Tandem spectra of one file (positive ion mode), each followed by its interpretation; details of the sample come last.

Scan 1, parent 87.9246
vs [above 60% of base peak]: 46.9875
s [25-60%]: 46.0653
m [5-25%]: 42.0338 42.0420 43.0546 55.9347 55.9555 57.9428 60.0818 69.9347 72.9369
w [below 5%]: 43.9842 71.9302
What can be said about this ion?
Unassigned.

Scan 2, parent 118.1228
vs [above 60% of base peak]: 58.0656 [C3H8N+] 59.0734
s [25-60%]: 44.0502 [C2H6N+] 45.0345 72.0814 [C4H10N+] 100.1124 [C6H14N+] 118.1234 [C6H16NO+ precursor]
m [5-25%]: 46.0657 [C2H8N+] 71.9287 72.9374 74.0977
w [below 5%]: 85.9376 89.9390
Identity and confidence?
Likely N,N-Diethylethanolamine, CCN(CC)CCO (C6H15NO, [M+H]+). Confidence 0.80.
Possible structures for C6H15NO [M+H]+ (probability): N,N-Diethylethanolamine, CCN(CC)CCO (0.80); something else (0.20)

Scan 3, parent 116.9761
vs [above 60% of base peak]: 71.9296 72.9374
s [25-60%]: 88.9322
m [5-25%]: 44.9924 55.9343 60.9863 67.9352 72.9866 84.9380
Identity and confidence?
Reads as inorganic or metal-containing ion. Confidence 0.80.

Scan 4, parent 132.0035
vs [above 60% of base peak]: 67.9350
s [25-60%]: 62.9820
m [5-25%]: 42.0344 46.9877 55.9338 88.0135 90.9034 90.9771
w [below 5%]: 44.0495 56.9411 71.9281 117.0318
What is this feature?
Reads as inorganic or metal-containing ion. Confidence 0.80.

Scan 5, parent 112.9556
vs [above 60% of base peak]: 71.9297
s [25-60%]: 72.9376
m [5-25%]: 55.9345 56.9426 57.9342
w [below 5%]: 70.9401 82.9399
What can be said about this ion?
Reads as inorganic or metal-containing ion. Confidence 0.80.

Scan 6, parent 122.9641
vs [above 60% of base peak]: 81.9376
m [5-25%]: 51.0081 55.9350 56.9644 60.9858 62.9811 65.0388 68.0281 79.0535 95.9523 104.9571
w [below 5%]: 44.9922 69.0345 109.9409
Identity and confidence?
Reads as inorganic or metal-containing ion. Confidence 0.80.

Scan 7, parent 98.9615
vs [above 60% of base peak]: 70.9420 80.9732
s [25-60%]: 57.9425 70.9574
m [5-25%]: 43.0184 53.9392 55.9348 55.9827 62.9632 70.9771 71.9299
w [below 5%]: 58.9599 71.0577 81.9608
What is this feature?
Reads as inorganic or metal-containing ion. Confidence 0.80.

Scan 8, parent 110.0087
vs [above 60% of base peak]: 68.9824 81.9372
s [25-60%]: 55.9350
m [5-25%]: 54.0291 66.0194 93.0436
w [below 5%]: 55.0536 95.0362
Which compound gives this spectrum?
Reads as inorganic or metal-containing ion. Confidence 0.80.

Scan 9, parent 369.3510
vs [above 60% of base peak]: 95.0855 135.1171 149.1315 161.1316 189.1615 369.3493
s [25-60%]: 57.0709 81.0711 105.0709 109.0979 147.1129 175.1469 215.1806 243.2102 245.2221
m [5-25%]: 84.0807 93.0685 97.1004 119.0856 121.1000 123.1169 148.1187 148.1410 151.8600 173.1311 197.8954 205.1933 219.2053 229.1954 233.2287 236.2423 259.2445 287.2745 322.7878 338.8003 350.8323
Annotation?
Small ions: 161.1316 C12H17+, 149.1315 C11H17+, 135.1171 C10H15+, 123.1169 C9H15+, 119.0856 C9H11+, 97.1004 C7H13+, 95.0855 C7H11+, 84.0807 C5H10N+.

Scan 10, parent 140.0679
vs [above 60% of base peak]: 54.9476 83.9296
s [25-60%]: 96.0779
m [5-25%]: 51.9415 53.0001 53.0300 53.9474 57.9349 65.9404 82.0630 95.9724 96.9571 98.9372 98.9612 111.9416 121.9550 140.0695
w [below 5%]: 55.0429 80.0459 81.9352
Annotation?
Best ion formula, uncertain: C5H11NNaO2+. This spectrum alone may not be enough to confirm it. Much of the strong signal is not assigned to this ion.

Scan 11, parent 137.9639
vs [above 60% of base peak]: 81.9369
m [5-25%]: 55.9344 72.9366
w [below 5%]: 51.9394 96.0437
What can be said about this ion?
Reads as inorganic or metal-containing ion. Confidence 0.80.

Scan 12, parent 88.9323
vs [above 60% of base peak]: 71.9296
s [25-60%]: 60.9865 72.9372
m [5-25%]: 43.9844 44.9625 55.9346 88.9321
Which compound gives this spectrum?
Reads as inorganic or metal-containing ion. Confidence 0.80.

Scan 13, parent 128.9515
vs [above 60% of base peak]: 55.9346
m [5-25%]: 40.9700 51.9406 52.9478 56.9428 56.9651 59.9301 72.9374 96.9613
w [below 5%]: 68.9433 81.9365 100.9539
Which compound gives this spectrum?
Reads as inorganic or metal-containing ion. Confidence 0.80.

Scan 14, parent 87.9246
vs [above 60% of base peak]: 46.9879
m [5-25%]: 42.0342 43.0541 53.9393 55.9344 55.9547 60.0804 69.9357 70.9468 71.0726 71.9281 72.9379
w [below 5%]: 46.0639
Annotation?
Reads as inorganic or metal-containing ion. Confidence 0.80.

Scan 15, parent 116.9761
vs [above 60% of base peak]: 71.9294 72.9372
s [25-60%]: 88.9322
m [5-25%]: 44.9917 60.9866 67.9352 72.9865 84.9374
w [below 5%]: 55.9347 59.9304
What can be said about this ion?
Reads as inorganic or metal-containing ion. Confidence 0.80.

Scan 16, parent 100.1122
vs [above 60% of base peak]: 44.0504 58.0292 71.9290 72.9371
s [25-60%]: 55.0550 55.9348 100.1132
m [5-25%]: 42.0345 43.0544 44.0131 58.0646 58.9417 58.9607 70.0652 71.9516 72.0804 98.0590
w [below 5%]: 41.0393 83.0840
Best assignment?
Likely formula C6H13N ([M+H]+, ion C6H14N+). Much of the strong signal is not assigned to this ion.

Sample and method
Sample origin: Homo sapiens
MS platform: 6545 Q-TOF LC/MS
Project: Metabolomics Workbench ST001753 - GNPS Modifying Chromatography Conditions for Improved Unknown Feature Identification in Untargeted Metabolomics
Tags: GNPS
